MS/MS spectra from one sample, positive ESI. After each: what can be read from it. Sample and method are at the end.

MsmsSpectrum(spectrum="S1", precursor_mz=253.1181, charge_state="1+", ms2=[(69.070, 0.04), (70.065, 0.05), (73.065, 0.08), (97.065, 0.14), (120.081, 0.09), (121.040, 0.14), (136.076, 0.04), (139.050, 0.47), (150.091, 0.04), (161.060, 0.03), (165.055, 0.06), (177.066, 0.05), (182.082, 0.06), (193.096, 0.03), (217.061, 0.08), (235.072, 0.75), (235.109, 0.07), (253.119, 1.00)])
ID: C12H17N2O4+; most likely C12H16N2O4 as [M+H]+. No structure assigned. Elutes at 0.5 min.
Peak formulas, by exact mass: 69.070 = C5H9+ (loss of C7H8N2O4); 70.065 = C4H8N+ (loss of C8H9NO4); 73.065 = C4H9O+ (loss of C8H8N2O3); 97.065 = C6H9O+ (loss of C6H8N2O3); 120.081 = C8H10N+ (loss of C4H7NO4); 121.040 = C6H5N2O+ (loss of C6H12O3); 136.076 = C8H10NO+ (loss of C4H7NO3); 139.050 = C6H7N2O2+ (loss of C6H10O2); 150.091 = C9H12NO+ (loss of C3H5NO3); 165.055 = C9H9O3+ (loss of C3H8N2O); 177.066 = C9H9N2O2+ (loss of C3H8O2); 182.082 = C9H12NO3+ (loss of C3H5NO); 235.109 = C12H15N2O3+ (loss of H2O); 253.119 = C12H17N2O4+ precursor

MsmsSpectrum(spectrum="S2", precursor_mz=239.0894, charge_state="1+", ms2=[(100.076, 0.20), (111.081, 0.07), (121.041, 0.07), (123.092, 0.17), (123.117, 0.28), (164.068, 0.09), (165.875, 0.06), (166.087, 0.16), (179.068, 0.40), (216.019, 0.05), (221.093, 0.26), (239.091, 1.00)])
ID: Precursor loses C2H4O2 to 179.068. Low-mass fragments fit 123.092 C7H11N2+, 111.081 C7H11O+, 100.076 C5H10NO+. No formula scored well. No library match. Elutes at 0.5 min.

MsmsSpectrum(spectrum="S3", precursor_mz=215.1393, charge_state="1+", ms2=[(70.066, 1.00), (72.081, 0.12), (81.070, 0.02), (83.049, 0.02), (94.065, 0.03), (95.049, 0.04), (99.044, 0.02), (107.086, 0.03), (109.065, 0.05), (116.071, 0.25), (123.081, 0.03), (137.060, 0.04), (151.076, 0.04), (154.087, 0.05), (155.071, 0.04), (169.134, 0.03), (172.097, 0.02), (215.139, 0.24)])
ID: C10H19N2O3+; most likely C10H18N2O3 as [M+H]+. No structure assigned. Class: Carboxylic acids and derivatives. Elutes at 0.4 min.
Peak formulas, by exact mass: 70.066 = C4H8N+ (loss of C6H11NO3); 72.081 = C4H10N+ (loss of C6H9NO3); 95.049 = C6H7O+ (loss of C4H12N2O2); 109.065 = C7H9O+ (loss of C3H10N2O2); 116.071 = C5H10NO2+ (loss of C5H9NO); 137.060 = C8H9O2+ (loss of C2H10N2O); 154.087 = C8H12NO2+ (loss of C2H7NO); 155.071 = C8H11O3+ (loss of C2H8N2); 215.139 = C10H19N2O3+ precursor
Structure candidates for C10H18N2O3 [M+H]+, most likely first: H-Pro-Val-OH, CC(C)C(NC(=O)C1CCCN1)C(=O)O, p=0.11; none of these, p=0.89

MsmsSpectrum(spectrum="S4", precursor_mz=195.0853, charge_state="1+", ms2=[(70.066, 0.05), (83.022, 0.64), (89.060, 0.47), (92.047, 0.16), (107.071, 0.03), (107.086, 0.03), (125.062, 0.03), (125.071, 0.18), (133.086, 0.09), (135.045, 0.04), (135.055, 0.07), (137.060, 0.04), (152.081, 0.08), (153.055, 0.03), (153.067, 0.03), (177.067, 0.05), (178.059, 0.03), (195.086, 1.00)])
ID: C6H12N4NaO2+; most likely C6H12N4O2 as [M+Na]+. No structure assigned. Elutes at 0.4 min.
Peak formulas, by exact mass: 70.066 = C4H8N+ (loss of C2H4N3NaO2); 89.060 = C4H9O2+ (loss of C2H3N4Na); 92.047 = C4H7NNa+ (loss of C2H5N3O2); 125.071 = C6H9N2O+ (loss of H3N2NaO); 178.059 = C6H9N3NaO2+ (loss of NH3); 195.086 = C6H12N4NaO2+ precursor
Structure candidates for C6H12N4O2 [M+Na]+, most likely first: NC(=O)NC1CCCN1C(N)=O (in silico), p=0.16; Crotonylidene diurea, CC1CC(NC(N)=O)NC(=O)N1, p=0.10; none of these, p=0.74

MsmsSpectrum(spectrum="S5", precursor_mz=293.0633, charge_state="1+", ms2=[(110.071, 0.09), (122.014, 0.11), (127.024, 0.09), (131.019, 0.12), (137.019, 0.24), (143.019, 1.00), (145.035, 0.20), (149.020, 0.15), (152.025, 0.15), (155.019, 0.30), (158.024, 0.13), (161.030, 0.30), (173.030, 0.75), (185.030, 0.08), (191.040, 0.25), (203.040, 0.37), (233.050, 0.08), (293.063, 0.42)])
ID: Low-mass fragments fit 110.071 C5H8N3+. Tentative formulas, best first: C7H18O10P+ (50% of fragment height). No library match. Elutes at 0.3 min.

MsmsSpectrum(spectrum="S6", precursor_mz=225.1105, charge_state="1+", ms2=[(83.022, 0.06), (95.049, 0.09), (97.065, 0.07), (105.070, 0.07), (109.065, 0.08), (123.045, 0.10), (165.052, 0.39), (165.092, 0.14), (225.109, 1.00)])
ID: Low-mass fragments fit 109.065 C7H9O+, 105.070 C8H9+, 97.065 C6H9O+, 95.049 C6H7O+. No formula scored well. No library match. Elutes at 0.5 min.

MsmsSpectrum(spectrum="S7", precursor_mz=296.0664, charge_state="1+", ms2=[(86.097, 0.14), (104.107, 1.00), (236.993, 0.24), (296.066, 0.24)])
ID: [M+K]+ of C8H20NO6P, probably Glycero-3-phosphocholine, C[N+](C)(C)CCOP(=O)([O-])OCC(O)CO. Class: Glycerophospholipids. Elutes at 0.3 min.
Peak formulas, by exact mass: 86.097 = C5H12N+; 104.107 = C5H14NO+ choline; 236.993 = C5H11KO6P+ (piece *CCOP(=O)([O-])OCC(O)CO); 296.066 = C8H20KNO6P+ precursor
Structure candidates for C8H20NO6P [M+K]+, most likely first: Glycero-3-phosphocholine, C[N+](C)(C)CCOP(=O)([O-])OCC(O)CO, p=0.87; none of these, p=0.13

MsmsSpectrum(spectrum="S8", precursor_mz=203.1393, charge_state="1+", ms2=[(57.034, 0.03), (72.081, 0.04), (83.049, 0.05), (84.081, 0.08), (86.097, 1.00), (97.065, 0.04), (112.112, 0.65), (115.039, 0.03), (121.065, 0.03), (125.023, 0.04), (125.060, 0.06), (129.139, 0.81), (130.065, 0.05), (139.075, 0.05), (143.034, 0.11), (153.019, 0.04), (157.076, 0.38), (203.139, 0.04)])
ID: C9H19N2O3+; most likely C9H18N2O3 as [M+H]+. No structure assigned. Class: Carboxylic acids and derivatives. Elutes at 0.4 min.
Peak formulas, by exact mass: 72.081 = C4H10N+ (loss of C5H9NO3); 83.049 = C5H7O+ (loss of C4H12N2O2); 84.081 = C5H10N+ (loss of C4H9NO3); 86.097 = C5H12N+ (loss of C4H7NO3); 112.112 = C7H14N+ (loss of C2H5NO3); 125.060 = C7H9O2+ (loss of C2H10N2O); 129.139 = C7H17N2+ (loss of C2H2O3); 139.075 = C8H11O2+ (loss of CH8N2O); 203.139 = C9H19N2O3+ precursor

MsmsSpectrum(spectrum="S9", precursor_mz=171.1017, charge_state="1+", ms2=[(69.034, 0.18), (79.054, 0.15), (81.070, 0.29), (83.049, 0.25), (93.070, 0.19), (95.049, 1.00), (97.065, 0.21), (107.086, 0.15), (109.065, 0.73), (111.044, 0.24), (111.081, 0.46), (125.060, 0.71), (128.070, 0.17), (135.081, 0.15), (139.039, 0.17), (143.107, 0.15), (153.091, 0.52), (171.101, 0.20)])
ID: C9H15O3+; most likely C9H14O3 as [M+H]+. No structure assigned. Elutes at 0.4 min.
Peak formulas, by exact mass: 69.034 = C4H5O+ (loss of C5H10O2); 79.054 = C6H7+ (loss of C3H8O3); 81.070 = C6H9+ (loss of C3H6O3); 83.049 = C5H7O+ (loss of C4H8O2); 93.070 = C7H9+ (loss of C2H6O3); 95.049 = C6H7O+ (loss of C3H8O2); 97.065 = C6H9O+ (loss of C3H6O2); 107.086 = C8H11+ (loss of CH2O2 + H2O); 109.065 = C7H9O+ (loss of C2H6O2); 111.044 = C6H7O2+ (loss of C3H8O); 111.081 = C7H11O+ (loss of C2H4O2); 125.060 = C7H9O2+ (loss of C2H6O); 135.081 = C9H11O+ (loss of 2 H2O); 143.107 = C8H15O2+ (loss of CO); 153.091 = C9H13O2+ (loss of H2O); 171.101 = C9H15O3+ precursor

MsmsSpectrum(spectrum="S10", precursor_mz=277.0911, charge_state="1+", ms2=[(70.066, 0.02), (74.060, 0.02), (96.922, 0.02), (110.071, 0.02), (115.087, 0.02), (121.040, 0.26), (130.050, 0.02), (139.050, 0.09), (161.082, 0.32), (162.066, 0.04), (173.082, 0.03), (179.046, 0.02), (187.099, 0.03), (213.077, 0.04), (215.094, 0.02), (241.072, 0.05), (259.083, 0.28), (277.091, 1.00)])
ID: Low-mass fragments fit 161.082 C8H9N4+, 139.050 C6H7N2O2+, 130.050 C5H8NO3+, 115.087 C5H11N2O+, 110.071 C5H8N3+, 74.060 C3H8NO+, 70.066 C4H8N+. No formula scored well. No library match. Elutes at 0.3 min.

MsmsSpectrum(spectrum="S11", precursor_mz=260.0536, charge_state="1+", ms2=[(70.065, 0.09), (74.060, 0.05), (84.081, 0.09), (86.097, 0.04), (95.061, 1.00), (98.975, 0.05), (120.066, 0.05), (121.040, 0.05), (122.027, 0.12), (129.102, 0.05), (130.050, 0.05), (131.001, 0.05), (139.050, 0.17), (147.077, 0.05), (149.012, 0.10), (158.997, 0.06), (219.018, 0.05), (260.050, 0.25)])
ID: Low-mass fragments fit 139.050 C6H7N2O2+, 130.050 C5H8NO3+, 95.061 C5H7N2+, 70.065 C4H8N+. No formula scored well. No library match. Elutes at 0.3 min.

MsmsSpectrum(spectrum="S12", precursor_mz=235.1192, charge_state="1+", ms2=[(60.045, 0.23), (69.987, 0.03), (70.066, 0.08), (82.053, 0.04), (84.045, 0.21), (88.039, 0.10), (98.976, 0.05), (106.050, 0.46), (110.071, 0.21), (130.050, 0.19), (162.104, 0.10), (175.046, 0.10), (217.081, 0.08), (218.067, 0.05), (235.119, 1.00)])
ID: Composition C11H15N4O2+; not identified further. Class: Carboxylic acids and derivatives. Elutes at 0.3 min.
Peak formulas, by exact mass: 60.045 = C2H6NO+ (loss of C9H9N3O); 70.066 = C4H8N+ (loss of C7H7N3O2); 84.045 = C4H6NO+ (loss of C7H9N3O); 88.039 = C3H6NO2+ (loss of C8H9N3); 110.071 = C5H8N3+ (loss of C6H7NO2); 162.104 = C9H12N3+ (loss of C2H3NO2); 235.119 = C11H15N4O2+ precursor

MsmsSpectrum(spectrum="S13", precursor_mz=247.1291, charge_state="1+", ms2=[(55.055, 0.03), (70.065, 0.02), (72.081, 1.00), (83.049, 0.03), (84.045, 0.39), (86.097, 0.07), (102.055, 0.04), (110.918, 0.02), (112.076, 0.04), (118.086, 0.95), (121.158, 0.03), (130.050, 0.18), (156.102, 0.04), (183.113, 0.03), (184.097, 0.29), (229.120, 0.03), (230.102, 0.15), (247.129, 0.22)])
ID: [M+H]+ of C10H18N2O5, probably gamma-glutamylvaline, CC(C)C(NC(=O)CCC(N)C(=O)O)C(=O)O. Class: Carboxylic acids and derivatives. Elutes at 0.4 min.
Peak formulas, by exact mass: 72.081 = C4H10N+ valine immonium; 84.045 = C4H6NO+ (loss of C6H13NO4); 86.097 = C5H12N+ (loss of C5H7NO5); 102.055 = C4H8NO2+ (piece *CCC(N)C(=O)O); 112.076 = C6H10NO+ (loss of C4H9NO4); 118.086 = C5H12NO2+ (piece *NC(C(=O)O)C(C)C); 130.050 = C5H8NO3+ (piece *C(=O)CCC(N)C(=O)O); 184.097 = C9H14NO3+ (loss of CH5NO2); 230.102 = C10H16NO5+ (loss of NH3); 247.129 = C10H19N2O5+ precursor
Structure candidates for C10H18N2O5 [M+H]+, most likely first: gamma-glutamylvaline, CC(C)C(NC(=O)CCC(N)C(=O)O)C(=O)O, p=0.70; 2-amino-5-[[(1S)-1-carboxybutyl]amino]-5-oxopentanoic acid, CCCC(NC(=O)CCC(N)C(=O)O)C(=O)O, p=0.04; none of these, p=0.26

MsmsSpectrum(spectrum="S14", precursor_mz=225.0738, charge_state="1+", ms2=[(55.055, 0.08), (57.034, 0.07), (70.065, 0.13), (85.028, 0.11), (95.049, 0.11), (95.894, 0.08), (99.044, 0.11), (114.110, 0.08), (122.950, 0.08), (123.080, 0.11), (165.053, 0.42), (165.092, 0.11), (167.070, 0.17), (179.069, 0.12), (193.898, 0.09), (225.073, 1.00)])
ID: Precursor loses CH2O2 to 179.069, C2H4O2 to 165.053. Low-mass fragments fit 123.080 C8H11O+, 99.044 C5H7O2+, 95.049 C6H7O+, 85.028 C4H5O2+, 70.065 C4H8N+, 57.034 C3H5O+. Commonly read as 70.065 (proline immonium), though other structures fit. No formula scored well. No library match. Elutes at 0.5 min.

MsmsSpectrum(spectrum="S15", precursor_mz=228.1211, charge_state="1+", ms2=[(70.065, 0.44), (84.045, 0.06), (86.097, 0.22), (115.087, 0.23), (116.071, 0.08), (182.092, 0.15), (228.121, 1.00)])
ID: [M+Na]+ of C9H19NO4; a weak lead is Dexpanthenol, CC(C)(CO)C(O)C(=O)NCCCO or something close to it. This ion alone may not settle the call. Elutes at 0.5 min.
Peak formulas, by exact mass: 70.065 = C4H8N+ (loss of C5H11NaO4); 84.045 = C4H6NO+ (loss of C5H13NaO3); 86.097 = C5H12N+ (loss of C4H7NaO4); 116.071 = C5H10NO2+ (loss of C4H9NaO2); 228.121 = C9H19NNaO4+ precursor

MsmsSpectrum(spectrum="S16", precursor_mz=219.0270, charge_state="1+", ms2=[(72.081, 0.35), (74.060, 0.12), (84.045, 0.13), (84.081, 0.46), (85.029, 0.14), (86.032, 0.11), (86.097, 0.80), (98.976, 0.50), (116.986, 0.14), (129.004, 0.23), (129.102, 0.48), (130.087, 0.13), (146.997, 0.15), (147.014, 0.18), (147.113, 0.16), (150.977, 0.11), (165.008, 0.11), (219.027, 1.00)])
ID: Low-mass fragments fit 85.029 C4H5O2+, 84.045 C4H6NO+, 74.060 C3H8NO+. Commonly read as 84.045 (glutamate or glutamine fragment), though other structures fit. No formula scored well. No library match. Elutes at 0.2 min.

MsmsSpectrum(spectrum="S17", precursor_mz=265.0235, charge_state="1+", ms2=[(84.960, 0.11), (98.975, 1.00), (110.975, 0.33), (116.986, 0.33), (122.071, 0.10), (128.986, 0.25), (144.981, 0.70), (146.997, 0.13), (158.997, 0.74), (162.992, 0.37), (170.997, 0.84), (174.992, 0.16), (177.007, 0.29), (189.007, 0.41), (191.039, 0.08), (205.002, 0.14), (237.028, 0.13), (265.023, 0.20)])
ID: Reads as calcium adduct ion (CaC7H13O8+). Elutes at 0.3 min.

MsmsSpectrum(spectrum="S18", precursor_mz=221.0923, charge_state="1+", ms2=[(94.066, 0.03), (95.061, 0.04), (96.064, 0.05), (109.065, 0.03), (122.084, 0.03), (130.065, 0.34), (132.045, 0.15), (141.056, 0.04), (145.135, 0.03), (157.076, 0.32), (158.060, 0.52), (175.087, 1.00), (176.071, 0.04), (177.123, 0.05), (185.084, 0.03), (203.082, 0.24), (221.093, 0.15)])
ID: [M+H]+ of C11H12N2O3; best candidate, uncertain: Oxindolylalanine, NC(CC1C(=O)Nc2ccccc21)C(=O)O. Class: Indoles and derivatives. Elutes at 0.4 min.
Peak formulas, by exact mass: 95.061 = C5H7N2+ (loss of C6H6O3); 130.065 = C9H8N+ (loss of C2H5NO3); 132.045 = C8H6NO+ (loss of C3H7NO2); 157.076 = C10H9N2+ (loss of CH2O2 + H2O); 158.060 = C10H8NO+ (loss of CH5NO2); 175.087 = C10H11N2O+ (loss of CH2O2); 203.082 = C11H11N2O2+ (loss of H2O); 221.093 = C11H13N2O3+ precursor
Structure candidates for C11H12N2O3 [M+H]+, most likely first: Oxindolylalanine, NC(CC1C(=O)Nc2ccccc21)C(=O)O, p=0.63; O=C(O)C1CC2c3ccccc3NOC2N1, p=0.04; 2-(3-amino-2-oxo-3,4-dihydro-1H-quinolin-4-yl)acetic acid, NC1C(=O)Nc2ccccc2C1CC(=O)O, p=0.04; O=C(O)C1CC2(O)c3ccccc3NC2N1, p=0.03; none of these, p=0.26

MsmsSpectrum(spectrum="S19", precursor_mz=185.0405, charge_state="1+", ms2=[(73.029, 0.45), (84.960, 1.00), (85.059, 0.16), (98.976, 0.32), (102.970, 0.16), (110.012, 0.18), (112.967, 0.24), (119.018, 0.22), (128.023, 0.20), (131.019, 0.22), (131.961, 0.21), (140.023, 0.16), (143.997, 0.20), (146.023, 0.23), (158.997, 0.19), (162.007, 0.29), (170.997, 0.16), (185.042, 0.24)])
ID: Low-mass fragments fit 73.029 C3H5O2+. No formula scored well. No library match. Elutes at 0.3 min.

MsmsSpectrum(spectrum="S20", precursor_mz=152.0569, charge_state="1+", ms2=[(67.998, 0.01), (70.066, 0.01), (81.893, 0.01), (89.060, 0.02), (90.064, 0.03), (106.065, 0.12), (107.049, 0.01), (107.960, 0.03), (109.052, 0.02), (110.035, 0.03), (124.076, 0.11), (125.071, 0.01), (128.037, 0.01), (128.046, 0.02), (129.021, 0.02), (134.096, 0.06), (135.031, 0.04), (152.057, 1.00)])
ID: Composition C5H6N5O+; not identified further. Elutes at 0.4 min.

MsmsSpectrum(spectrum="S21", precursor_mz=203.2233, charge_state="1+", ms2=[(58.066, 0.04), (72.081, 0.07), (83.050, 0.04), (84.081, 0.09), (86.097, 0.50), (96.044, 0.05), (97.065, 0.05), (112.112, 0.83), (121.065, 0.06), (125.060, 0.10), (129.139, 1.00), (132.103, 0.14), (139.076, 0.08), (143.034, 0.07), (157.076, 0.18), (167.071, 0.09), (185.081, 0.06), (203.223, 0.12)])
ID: [M+H]+ of C10H26N4; best candidate, uncertain: Spermine, NCCCNCCCCNCCCN. The call may need more than this one scan. Elutes at 0.4 min.
Peak formulas, by exact mass: 58.066 = C3H8N+ (loss of C7H19N3); 72.081 = C4H10N+ (loss of C6H17N3); 84.081 = C5H10N+ (loss of C5H17N3); 86.097 = C5H12N+ (loss of C5H15N3); 129.139 = C7H17N2+ (loss of C3H10N2); 203.223 = C10H27N4+ precursor
Structure candidates for C10H26N4 [M+H]+, most likely first: Spermine, NCCCNCCCCNCCCN, p=0.59; none of these, p=0.41

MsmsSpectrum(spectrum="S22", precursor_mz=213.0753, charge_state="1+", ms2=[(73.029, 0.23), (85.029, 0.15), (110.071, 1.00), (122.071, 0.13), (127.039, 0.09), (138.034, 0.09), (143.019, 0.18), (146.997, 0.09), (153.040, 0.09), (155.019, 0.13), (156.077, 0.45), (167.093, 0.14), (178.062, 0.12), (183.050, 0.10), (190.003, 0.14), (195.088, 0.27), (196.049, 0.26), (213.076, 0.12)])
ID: [M+K]+ of C6H14N4O2; best candidate, uncertain: Arginine, NC(N)=NCCCC(N)C(=O)O. Class: Carboxylic acids and derivatives. This ion alone may not settle the call. Elutes at 0.2 min.
Peak formulas, by exact mass: 73.029 = C3H5O2+ (loss of C3H9KN4); 85.029 = C4H5O2+ (loss of C2H9KN4); 110.071 = C5H8N3+ (loss of CH6KNO2); 122.071 = C6H8N3+ (loss of H6KNO2); 156.077 = C6H10N3O2+ (loss of H4KN); 196.049 = C6H11KN3O2+ (loss of NH3); 213.076 = C6H14KN4O2+ precursor

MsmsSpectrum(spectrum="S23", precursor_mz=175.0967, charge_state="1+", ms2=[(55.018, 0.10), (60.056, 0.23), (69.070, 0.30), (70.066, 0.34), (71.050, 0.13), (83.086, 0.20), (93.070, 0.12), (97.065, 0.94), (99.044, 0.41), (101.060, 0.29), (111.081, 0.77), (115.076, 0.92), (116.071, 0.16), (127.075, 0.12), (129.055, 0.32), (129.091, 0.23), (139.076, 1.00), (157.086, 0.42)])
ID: Precursor loses H2O to 157.086, 2 H2O to 139.076, C2H4O2 to 115.076, CH2O2 + H2O to 111.081. Low-mass fragments fit 157.086 C8H13O3+, 129.091 C7H13O2+, 129.055 C6H9O3+, 127.075 C7H11O2+, 116.071 C5H10NO2+, 115.076 C6H11O2+, 111.081 C7H11O+, 101.060 C5H9O2+, 99.044 C5H7O2+, 97.065 C6H9O+, 83.086 C6H11+, 71.050 C4H7O+, 70.066 C4H8N+, 69.070 C5H9+, 55.018 C3H3O+. Commonly read as 70.066 (proline immonium), though other structures fit. No formula scored well. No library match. Elutes at 0.5 min.

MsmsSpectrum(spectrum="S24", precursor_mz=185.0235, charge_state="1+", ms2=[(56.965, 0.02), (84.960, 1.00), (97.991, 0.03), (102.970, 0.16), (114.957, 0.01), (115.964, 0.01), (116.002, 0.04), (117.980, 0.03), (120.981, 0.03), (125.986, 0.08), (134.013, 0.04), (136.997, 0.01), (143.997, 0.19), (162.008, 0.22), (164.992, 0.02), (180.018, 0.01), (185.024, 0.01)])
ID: Reads as calcium adduct ion (CaC5H9N2O3+). Elutes at 0.2 min.

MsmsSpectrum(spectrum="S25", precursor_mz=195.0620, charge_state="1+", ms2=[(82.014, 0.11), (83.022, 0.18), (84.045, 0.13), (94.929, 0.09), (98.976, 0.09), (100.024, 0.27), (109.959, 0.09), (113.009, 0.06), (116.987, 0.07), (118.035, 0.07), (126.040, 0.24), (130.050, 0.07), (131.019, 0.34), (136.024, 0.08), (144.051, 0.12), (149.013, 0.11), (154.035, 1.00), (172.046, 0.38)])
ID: Best ion formula, uncertain: C6H15N2OS2+. The call may need more than this one scan. Elutes at 0.3 min.

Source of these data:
Organism or sample type: Homo sapiens
Mass spectrometer: Q Exactive
This injection: material: skin swab
Data set: Pharm vs Control Skin study
Accession: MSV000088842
